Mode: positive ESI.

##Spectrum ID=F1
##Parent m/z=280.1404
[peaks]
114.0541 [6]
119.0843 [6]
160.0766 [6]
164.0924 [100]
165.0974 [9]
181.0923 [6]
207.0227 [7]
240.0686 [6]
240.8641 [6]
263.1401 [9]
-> By mass alone: 114.0541 C5H8NO2+. RT 110 s.

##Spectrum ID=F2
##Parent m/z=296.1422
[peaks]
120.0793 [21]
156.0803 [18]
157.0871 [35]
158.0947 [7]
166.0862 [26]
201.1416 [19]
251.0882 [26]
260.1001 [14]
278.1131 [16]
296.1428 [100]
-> Best ion formula, uncertain: C14H22N3O2S+. RT 119 s.

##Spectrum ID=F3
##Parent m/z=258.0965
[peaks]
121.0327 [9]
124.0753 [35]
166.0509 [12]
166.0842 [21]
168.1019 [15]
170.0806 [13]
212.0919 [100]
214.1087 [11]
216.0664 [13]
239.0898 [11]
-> Best ion formula, uncertain: C11H16NO6+. Class: Carboxylic acids and derivatives. Confidence 0.83. RT 124 s.
Fragment ions: 124.0753 C7H10NO+ (C4H6O5 lost); 168.1019 C9H14NO2+ (C2H2O4 lost); 170.0806 C8H12NO3+ (C3H4O3 lost); 212.0919 C10H14NO4+ (CH2O2 lost)

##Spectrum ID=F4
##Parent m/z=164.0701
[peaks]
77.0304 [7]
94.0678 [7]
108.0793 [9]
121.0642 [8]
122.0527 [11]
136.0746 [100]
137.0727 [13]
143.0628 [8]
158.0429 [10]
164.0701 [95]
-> Best ion formula, uncertain: C9H10NO2+. Confidence 0.63. RT 135 s.
Fragment ions: 121.0642 C8H9O+ (HNCO lost); 136.0746 C8H10NO+ (CO lost); 164.0701 C9H10NO2+ precursor

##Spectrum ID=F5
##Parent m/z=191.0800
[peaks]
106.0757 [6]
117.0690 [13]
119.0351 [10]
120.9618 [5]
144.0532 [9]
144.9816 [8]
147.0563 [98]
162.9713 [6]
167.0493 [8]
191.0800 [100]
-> By mass alone: 119.0351 C5H3N4+, 117.0690 C9H9+. RT 136 s.

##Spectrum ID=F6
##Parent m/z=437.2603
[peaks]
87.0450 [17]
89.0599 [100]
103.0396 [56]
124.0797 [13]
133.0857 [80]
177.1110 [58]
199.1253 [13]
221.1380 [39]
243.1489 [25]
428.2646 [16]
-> By mass alone: 133.0857 C6H13O3+, 89.0599 C4H9O2+. Often a marker: 133.0857 (polyethylene glycol unit), 89.0599 (polyethylene glycol unit); isomers are possible. RT 197 s.

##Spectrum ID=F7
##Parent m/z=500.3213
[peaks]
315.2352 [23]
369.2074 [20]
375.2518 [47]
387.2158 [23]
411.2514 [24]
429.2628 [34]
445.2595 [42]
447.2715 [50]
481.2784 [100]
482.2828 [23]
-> Ion C26H46NO8+, likely [M+NH4]+ of C26H42O8; structure open. RT 217 s.

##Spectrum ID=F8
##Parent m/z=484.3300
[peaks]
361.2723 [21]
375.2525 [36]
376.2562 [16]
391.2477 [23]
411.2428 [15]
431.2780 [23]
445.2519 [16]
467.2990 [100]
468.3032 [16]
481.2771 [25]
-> Not annotated. RT 221 s.

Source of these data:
Sample origin: Homo sapiens
MS platform: maXis
Preparation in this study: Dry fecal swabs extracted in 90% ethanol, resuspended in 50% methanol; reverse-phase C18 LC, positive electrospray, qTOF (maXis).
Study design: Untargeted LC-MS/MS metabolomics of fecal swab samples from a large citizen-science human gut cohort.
Material: feces
Extract: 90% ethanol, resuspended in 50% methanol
Clinical group: unhealthy (not otherwise specified)
Data set: AmericanGut3K dataset
Tags: Fecal
